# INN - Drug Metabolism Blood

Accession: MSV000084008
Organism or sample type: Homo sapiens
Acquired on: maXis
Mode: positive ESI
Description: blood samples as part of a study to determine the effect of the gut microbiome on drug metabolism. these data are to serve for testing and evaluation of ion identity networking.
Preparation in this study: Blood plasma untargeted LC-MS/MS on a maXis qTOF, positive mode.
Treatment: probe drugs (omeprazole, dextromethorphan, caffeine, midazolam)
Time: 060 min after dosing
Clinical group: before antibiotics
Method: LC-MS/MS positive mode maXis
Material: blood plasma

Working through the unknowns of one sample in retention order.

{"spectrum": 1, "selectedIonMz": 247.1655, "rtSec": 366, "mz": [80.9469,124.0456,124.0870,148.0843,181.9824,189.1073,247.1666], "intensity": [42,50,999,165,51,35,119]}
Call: Tentative composition C12H19N6+. This scan alone may not settle the call. Estimated probability 0.90.
Fragment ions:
- 124.0870 = C6H10N3+
- 247.1666 = C12H19N6+ (precursor)

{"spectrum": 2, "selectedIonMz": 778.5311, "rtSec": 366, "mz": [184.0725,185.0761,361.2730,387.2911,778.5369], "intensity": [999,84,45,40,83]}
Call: Ion C44H77NO8P+, likely [M+H]+ of C44H76NO8P; structure open. Likely class: Glycerophospholipids. This scan alone may not settle the call. Estimated probability 0.87.
Fragment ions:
- 184.0725 = C5H15NO4P+
- 361.2730 = C23H37O3+
- 778.5369 = C44H77NO8P+ (precursor)

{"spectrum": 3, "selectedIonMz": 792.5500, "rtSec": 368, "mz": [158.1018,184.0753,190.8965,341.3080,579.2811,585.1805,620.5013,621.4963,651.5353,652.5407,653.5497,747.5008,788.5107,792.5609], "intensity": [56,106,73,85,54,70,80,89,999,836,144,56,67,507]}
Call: Tentative composition C45H79NO8P+. Likely class: Glycerophospholipids. Estimated probability 0.80.
Fragment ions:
- 184.0753 = C12H10NO+
- 621.4963 = C38H70O4P+
- 651.5353 = C43H71O4+
- 653.5497 = C43H73O4+
- 747.5008 = C43H72O8P+ (C2H7N lost)

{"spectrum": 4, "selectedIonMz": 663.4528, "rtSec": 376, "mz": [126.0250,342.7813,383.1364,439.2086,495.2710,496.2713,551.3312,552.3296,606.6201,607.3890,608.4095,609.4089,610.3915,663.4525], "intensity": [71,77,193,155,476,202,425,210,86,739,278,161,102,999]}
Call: Ion C42H64O4P+, likely [M+H]+ of C42H63O4P; structure open. Likely class: Organic phosphoric acids and derivatives. Estimated probability 0.79.
Possible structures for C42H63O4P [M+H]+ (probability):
- Tris(2,4-di-tert-butylphenyl)phosphate, CC(C)(C)c1ccc(OP(=O)(Oc2ccc(C(C)(C)C)cc2C(C)(C)C)Oc2ccc(C(C)(C)C)cc2C(C)(C)C)c(C(C)(C)C)c1: 45%
- something else: 55%
Fragment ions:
- 383.1364 = C22H24O4P+
- 551.3312 = C34H48O4P+
- 607.3890 = C38H56O4P+ (C4H8 lost)
- 609.4089 = C38H58O4P+ (C4H6 lost)
- 663.4525 = C42H64O4P+ (precursor)

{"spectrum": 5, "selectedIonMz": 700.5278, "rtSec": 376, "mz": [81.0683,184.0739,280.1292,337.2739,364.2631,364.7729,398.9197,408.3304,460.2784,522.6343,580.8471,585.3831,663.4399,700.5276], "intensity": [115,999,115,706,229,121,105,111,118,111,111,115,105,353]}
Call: Tentative composition C39H75NO7P+. Likely class: Glycerophospholipids. Estimated probability 0.58.
Fragment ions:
- 81.0683 = C6H9+
- 337.2739 = C21H37O3+
- 460.2784 = C23H43NO6P+
- 585.3831 = C32H58O7P+
- 700.5276 = C39H75NO7P+ (precursor)

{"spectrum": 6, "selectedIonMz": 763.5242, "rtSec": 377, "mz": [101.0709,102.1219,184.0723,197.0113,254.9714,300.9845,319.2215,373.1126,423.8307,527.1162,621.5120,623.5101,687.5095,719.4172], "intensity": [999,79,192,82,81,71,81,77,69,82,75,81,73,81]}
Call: Tentative composition C42H77NaO8P+. This ion alone may not settle the call. Some main peaks are unassigned, so the spectrum may be mixed.

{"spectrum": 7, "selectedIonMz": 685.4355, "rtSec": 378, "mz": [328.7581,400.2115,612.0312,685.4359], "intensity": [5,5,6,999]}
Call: Ion formula C42H63NaO4P+; adduct and structure open. This ion alone may not settle the call.

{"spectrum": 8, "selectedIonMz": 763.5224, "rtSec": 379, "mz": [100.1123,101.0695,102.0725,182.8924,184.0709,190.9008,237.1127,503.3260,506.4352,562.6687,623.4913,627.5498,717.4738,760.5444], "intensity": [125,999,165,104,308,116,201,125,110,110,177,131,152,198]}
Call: Neutral losses: C2H6O to 717.4738. By mass alone: 101.0695 C4H9N2O+, 100.1123 C6H14N+.

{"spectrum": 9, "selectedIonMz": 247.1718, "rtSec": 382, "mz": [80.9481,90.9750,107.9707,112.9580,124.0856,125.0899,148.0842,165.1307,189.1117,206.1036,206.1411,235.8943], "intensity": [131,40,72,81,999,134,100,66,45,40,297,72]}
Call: Tentative composition C16H23O2+. This scan alone may not settle the call. Some main peaks are unassigned, so the spectrum may be mixed.

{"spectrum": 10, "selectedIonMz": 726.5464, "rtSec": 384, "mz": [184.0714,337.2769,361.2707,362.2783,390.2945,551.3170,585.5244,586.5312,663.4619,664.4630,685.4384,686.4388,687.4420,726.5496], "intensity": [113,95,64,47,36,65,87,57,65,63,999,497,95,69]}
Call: Tentative composition C41H77NO7P+. Some main peaks are unassigned, so the spectrum may be mixed.

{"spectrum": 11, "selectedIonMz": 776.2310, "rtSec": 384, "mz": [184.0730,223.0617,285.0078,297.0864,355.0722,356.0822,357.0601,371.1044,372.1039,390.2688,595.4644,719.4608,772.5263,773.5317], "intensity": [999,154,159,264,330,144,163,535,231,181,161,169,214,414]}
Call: Reads as siloxane background ion. This scan alone may not settle the call. Estimated probability 0.77.

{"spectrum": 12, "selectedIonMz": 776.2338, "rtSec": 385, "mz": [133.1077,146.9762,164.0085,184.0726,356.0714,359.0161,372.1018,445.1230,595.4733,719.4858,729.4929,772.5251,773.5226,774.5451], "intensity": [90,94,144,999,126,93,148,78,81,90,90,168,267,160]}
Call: Reads as siloxane background ion. This scan alone may not settle the call. Estimated probability 0.93.

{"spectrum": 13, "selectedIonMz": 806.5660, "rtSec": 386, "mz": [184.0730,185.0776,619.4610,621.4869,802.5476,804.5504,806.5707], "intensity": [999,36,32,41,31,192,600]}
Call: Ion C46H81NO8P+, likely [M+H]+ of C46H80NO8P; structure open. Likely class: Glycerophospholipids. Estimated probability 0.89.

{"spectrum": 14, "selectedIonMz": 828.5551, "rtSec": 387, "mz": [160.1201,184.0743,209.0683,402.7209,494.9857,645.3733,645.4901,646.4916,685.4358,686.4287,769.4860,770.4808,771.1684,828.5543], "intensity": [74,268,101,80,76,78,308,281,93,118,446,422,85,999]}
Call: Tentative composition C46H80NNaO8P+. Likely class: Glycerophospholipids. This scan alone may not settle the call. Estimated probability 0.89.

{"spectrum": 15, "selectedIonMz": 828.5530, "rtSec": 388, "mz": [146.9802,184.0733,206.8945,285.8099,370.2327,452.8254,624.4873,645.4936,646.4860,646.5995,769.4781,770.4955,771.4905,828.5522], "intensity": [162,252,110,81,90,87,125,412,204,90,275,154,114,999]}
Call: Tentative composition C46H80NNaO8P+. This scan alone may not settle the call. Estimated probability 0.72.
Fragment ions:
- 146.9802 = C2H5NaO4P+
- 769.4781 = C43H71NaO8P+ (C3H9N lost)
- 771.4905 = C43H73NaO8P+ (C3H7N lost)
- 828.5522 = C46H80NNaO8P+ (precursor)

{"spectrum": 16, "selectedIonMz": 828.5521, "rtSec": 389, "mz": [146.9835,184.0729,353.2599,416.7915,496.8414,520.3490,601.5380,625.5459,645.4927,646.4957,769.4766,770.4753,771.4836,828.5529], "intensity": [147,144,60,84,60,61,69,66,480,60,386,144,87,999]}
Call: Ion C46H80NNaO8P+, likely [M+Na]+ of C46H80NO8P; structure open. Likely class: Glycerophospholipids. Estimated probability 0.74.
Fragment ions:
- 146.9835 = C4H4O4P+
- 769.4766 = C43H71NaO8P+ (C3H9N lost)
- 770.4753 = C42H70NNaO8P+ (C4H10 lost)
- 828.5529 = C46H80NNaO8P+ (precursor)

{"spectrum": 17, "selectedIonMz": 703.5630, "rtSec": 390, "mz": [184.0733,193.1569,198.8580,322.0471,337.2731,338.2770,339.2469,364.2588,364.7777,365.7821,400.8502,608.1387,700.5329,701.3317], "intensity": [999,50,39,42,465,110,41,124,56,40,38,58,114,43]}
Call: Candidate ion formulas, none certain: C40H80O7P+ (71% of fragment height).

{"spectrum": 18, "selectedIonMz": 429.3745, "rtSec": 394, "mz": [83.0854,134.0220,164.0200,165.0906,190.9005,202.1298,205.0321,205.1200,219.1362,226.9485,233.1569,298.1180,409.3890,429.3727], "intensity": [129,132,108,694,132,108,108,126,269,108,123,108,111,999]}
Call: Tentative composition C29H49O2+.

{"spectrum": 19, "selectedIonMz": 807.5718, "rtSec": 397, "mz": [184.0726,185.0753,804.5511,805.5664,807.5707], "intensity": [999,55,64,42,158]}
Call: Likely the lipid PC 38:6 (C46H80NO8P, [M+H]+). The selected precursor is its M+1 isotope peak. Estimated probability 0.74.

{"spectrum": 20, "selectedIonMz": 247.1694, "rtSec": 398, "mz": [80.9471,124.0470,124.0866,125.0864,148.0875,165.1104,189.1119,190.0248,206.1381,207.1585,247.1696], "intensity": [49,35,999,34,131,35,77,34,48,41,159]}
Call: Tentative composition C12H19N6+. Estimated probability 0.74.
Fragment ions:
- 124.0866 = C6H10N3+
- 148.0875 = C8H10N3+ (C4H9N3 lost)
- 189.1119 = C10H13N4+ (C2H6N2 lost)
- 206.1381 = C10H16N5+ (C2H3N lost)
- 207.1585 = C11H19N4+ (CN2 lost)

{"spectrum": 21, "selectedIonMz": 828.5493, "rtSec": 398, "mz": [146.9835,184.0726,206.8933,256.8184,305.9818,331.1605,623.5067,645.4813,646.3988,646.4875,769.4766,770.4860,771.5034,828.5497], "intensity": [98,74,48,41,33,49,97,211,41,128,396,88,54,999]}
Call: A weak lead: PC O-38:7;O, C46H80NO8P, [M+Na]+. Estimated probability 0.58.
Fragment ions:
- 146.9835 = C4H4O4P+
- 769.4766 = C43H71NaO8P+ (C3H9N lost)
- 828.5497 = C46H80NNaO8P+ (precursor)

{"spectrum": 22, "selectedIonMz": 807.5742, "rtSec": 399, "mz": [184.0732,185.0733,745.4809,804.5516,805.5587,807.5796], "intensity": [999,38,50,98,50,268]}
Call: A weak lead: PC 38:6, C46H80NO8P, [M+H]+. The selected precursor is its M+1 isotope peak. Estimated probability 0.57.

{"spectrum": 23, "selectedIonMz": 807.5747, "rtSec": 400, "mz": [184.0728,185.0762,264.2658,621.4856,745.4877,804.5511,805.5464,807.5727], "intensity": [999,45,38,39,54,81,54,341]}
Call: Tentative composition C46H81NO8P+. The selected precursor is its M+1 isotope peak. Estimated probability 0.59.

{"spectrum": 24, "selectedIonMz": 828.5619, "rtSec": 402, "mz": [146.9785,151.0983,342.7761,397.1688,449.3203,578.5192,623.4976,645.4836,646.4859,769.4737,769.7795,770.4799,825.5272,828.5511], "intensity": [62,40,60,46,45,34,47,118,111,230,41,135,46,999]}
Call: Tentative composition C46H80NNaO8P+. This scan alone may not settle the call. Estimated probability 0.53.
Fragment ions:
- 769.4737 = C43H71NaO8P+ (C3H9N lost)
- 828.5511 = C46H80NNaO8P+ (precursor)

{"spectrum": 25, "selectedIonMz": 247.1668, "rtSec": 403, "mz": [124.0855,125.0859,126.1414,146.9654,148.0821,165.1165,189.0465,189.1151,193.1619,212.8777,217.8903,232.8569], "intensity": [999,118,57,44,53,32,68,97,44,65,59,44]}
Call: Ion formula C12H19N6+; adduct and structure open. This scan alone may not settle the call. Estimated probability 0.96.
Fragment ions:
- 124.0855 = C6H10N3+

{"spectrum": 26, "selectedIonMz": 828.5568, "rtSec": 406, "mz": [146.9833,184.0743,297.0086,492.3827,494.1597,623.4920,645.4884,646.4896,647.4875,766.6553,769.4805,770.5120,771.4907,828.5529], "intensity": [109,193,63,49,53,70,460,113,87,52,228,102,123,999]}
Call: A weak lead: PC 40:9, C48H78NO8P, [M+H]+. Estimated probability 0.56.
Fragment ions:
- 146.9833 = C4H4O4P+
- 769.4805 = C45H70O8P+ (C3H9N lost)
- 770.5120 = C45H73NO7P+ (C3H6O lost)
- 771.4907 = C45H72O8P+ (C3H7N lost)
- 828.5529 = C48H79NO8P+ (precursor)

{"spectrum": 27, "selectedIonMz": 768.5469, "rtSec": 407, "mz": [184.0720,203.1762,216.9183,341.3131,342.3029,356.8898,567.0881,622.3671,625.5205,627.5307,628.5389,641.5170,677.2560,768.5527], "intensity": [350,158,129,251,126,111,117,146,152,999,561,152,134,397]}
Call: Tentative composition C43H79NO8P+. Estimated probability 0.58.
Fragment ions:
- 184.0720 = C5H15NO4P+
- 203.1762 = C15H23+
- 627.5307 = C41H71O4+
- 628.5389 = C37H75NO4P+
- 768.5527 = C43H79NO8P+ (precursor)

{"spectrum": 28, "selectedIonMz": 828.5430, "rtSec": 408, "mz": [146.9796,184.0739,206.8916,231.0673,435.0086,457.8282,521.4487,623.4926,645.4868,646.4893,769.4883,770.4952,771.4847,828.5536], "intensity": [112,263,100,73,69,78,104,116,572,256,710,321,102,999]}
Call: Tentative composition C46H80NNaO8P+. This ion alone may not settle the call. Estimated probability 0.84.
Fragment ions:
- 771.4847 = C43H73NaO8P+ (C3H7N lost)
- 828.5536 = C46H80NNaO8P+ (precursor)

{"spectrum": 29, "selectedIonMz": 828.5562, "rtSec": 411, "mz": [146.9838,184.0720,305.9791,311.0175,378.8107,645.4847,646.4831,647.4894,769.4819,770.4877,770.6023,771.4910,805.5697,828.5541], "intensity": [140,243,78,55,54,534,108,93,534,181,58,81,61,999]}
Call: Likely the lipid PC 38:6 (C46H80NO8P, [M+Na]+). This ion alone may not settle the call. Estimated probability 0.82.
Fragment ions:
- 146.9838 = C4H4O4P+
- 769.4819 = C43H71NaO8P+ (C3H9N lost)
- 828.5541 = C46H80NNaO8P+ (precursor)
